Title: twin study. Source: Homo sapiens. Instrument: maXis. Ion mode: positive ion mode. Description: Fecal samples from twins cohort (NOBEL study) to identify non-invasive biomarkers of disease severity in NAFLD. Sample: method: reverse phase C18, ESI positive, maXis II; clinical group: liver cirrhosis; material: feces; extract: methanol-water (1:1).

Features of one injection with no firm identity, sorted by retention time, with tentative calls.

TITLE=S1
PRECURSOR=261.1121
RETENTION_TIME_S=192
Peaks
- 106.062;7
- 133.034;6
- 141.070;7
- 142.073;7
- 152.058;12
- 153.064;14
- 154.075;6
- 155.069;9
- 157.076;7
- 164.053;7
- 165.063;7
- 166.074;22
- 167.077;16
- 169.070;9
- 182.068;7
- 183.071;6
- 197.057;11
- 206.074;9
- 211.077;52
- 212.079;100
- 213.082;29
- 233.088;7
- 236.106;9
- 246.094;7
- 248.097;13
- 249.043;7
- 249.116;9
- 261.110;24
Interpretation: Tentative composition C15H17O4+. Much of the strong signal is not assigned to this ion.

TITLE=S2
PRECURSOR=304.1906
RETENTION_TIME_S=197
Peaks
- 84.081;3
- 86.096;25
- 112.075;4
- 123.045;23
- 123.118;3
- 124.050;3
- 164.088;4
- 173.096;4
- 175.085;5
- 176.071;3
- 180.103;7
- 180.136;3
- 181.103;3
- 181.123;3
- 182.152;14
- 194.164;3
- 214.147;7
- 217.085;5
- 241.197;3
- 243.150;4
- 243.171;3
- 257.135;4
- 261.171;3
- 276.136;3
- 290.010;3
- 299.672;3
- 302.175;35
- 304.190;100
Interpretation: Tentative composition C18H26NO3+.

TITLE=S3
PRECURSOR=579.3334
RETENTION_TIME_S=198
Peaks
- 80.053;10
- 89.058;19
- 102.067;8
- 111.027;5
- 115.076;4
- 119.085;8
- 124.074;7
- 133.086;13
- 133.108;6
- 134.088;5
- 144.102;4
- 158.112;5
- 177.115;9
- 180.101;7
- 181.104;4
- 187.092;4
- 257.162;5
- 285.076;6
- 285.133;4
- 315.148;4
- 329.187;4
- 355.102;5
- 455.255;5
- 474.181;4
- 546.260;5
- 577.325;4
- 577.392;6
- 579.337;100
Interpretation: Small ions: 119.085 C9H11+. No formula scored well. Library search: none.

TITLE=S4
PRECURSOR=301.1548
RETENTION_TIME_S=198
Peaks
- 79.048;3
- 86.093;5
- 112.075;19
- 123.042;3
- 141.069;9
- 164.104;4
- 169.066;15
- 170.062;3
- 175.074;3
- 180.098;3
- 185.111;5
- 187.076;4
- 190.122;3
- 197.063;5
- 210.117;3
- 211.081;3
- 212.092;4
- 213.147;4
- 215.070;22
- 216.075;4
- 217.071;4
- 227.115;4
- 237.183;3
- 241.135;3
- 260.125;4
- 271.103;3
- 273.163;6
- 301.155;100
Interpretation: Likely formula C17H20N2O3 ([M+H]+, ion C17H21N2O3+).

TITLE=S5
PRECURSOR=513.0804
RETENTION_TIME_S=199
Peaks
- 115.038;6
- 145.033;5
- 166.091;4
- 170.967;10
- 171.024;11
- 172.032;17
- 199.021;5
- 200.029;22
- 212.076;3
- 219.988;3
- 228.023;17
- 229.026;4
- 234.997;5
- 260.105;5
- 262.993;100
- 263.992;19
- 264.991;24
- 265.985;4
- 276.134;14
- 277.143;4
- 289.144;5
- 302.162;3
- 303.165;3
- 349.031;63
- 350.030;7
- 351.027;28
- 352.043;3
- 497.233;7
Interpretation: Losses from the precursor: C6H10O5 to 351.027. Small ions: 115.038 C5H7O3+. No formula scored well. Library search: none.

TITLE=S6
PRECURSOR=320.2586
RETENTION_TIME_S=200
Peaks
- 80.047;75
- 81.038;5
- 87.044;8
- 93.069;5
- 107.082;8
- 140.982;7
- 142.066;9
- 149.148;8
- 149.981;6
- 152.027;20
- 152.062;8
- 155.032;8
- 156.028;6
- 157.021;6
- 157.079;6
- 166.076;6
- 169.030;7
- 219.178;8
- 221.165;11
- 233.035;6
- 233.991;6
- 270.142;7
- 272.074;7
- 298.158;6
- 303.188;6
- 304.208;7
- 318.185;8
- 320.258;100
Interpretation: Tentative composition C20H34NO2+. Much of the strong signal is not assigned to this ion.

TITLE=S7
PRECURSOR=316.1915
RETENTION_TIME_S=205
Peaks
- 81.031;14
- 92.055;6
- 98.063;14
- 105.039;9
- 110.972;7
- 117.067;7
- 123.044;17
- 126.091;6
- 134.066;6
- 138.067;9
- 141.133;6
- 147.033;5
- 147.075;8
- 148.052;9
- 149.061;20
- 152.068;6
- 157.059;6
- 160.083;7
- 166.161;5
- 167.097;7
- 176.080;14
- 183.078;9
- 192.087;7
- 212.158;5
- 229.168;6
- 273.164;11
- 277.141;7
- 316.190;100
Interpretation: Small ions: 126.091 C7H12NO+, 123.044 C7H7O2+. No formula scored well. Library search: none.

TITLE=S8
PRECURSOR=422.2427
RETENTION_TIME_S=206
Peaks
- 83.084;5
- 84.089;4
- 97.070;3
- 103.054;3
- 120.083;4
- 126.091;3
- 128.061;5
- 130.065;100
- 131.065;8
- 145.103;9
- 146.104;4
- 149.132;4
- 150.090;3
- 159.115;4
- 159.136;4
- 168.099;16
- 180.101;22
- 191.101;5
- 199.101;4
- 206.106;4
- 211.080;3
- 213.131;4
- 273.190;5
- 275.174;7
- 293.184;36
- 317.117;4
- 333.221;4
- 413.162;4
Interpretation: Likely formula C25H31N3O3 ([M+H]+, ion C25H32N3O3+).
Fragment ions: 293.184 C16H25N2O3+; 275.174 C16H23N2O2+; 180.101 C10H14NO2+; 130.065 C9H8N+
